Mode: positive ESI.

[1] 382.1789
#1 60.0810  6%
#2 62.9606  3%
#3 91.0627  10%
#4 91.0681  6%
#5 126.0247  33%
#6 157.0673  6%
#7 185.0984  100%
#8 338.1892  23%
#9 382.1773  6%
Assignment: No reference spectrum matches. Formula candidates: C18H28N3O4S+, score 0.32. Neutral losses: CO2 to 338.1892. Fragments with one fitting formula: 60.0810 C3H10N+. RT = 2.8 min

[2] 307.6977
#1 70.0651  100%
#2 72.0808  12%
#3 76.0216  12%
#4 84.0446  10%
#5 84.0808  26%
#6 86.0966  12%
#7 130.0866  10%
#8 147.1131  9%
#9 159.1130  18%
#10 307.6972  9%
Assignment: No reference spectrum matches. Formula: undetermined. Fragments with one fitting formula: 86.0966 C5H12N+, 84.0808 C5H10N+, 84.0446 C4H6NO+, 72.0808 C4H10N+, 70.0651 C4H8N+. RT = 3.4 min

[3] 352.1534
#1 56.0498  33% = C3H6N+
#2 61.0108  42% = C2H5S+
#3 70.0651  12% = C4H8N+
#4 84.0805  15% = C5H10N+
#5 91.0659  14%
#6 98.0598  34% = C5H8NO+
#7 104.0528  100% = C4H10NS+
#8 134.0448  46% = C4H8NO4+
#9 146.0633  77% = C6H12NOS+
#10 174.0581  82% = C7H12NO2S+
Assignment: Best ion formula, uncertain: C13H26N3O6S+. Class: Carboxylic acids and derivatives. RT = 3.0 min

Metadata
Organism: Mus musculus
Mass spectrometer: Q Exactive
Extract: 70% methanol
Material: liver
Genotype: Baat knockout
Dataset: BAAT knockout mouse metabolome
Tags: Mouse, bile acid, BAAT
Repository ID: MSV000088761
